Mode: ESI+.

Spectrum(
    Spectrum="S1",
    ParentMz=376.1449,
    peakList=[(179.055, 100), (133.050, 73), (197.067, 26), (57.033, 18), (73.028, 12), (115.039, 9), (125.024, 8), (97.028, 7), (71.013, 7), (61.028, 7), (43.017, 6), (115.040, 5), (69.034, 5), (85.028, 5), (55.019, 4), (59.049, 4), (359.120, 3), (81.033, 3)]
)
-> [M+NH4]+ of C12H22O12; probably Lactobionic acid, O=C(O)C(O)C(O)C(OC1OC(CO)C(O)C(O)C1O)C(O)CO or a near isomer. Class: Fatty Acyls.
Chance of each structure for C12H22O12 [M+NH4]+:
Lactobionic acid, O=C(O)C(O)C(O)C(OC1OC(CO)C(O)C(O)C1O)C(O)CO (0.87)
something else (0.13)
Annotated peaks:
179.055 C6H11O6+
133.050 C5H9O4+
125.024 C6H5O3+
115.039 C5H7O3+
97.028 C5H5O2+
85.028 C4H5O2+
73.028 C3H5O2+
71.013 C3H3O2+
69.034 C4H5O+
61.028 C2H5O2+
57.033 C3H5O+
55.019 C3H3O+
43.017 C2H3O+

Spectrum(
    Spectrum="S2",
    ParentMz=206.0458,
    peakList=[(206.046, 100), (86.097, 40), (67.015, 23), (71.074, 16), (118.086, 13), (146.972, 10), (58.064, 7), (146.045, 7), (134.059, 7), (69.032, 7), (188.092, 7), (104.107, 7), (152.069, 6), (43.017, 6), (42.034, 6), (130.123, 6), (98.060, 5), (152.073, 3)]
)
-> [M+Na]+ of C5H13NO4S; best candidate, uncertain: choline sulfate, C[N+](C)(C)CCOS(=O)(=O)[O-]. The call may need more than this one scan.
Chance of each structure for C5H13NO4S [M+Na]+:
choline sulfate, C[N+](C)(C)CCOS(=O)(=O)[O-] (0.55)
something else (0.45)
Annotated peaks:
206.046 precursor
146.972 C2H4NaO4S+
118.086 C5H12NO2+
98.060 C5H8NO+
86.097 C5H12N+
69.032 C2H6NaO+
67.015 C2H4NaO+
43.017 C2H3O+
42.034 C2H4N+

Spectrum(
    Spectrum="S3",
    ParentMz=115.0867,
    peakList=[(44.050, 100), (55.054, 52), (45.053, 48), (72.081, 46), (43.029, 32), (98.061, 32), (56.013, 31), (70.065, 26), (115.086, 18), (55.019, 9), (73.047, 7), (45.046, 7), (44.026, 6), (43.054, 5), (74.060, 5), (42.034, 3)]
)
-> Likely formula C5H10N2O ([M+H]+, ion C5H11N2O+).
Annotated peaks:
115.086 precursor
98.061 C5H8NO+
74.060 C3H8NO+
72.081 C4H10N+
70.065 C4H8N+
56.013 C2H2NO+
55.054 C4H7+
55.019 C3H3O+
44.050 C2H6N+
43.054 C3H7+
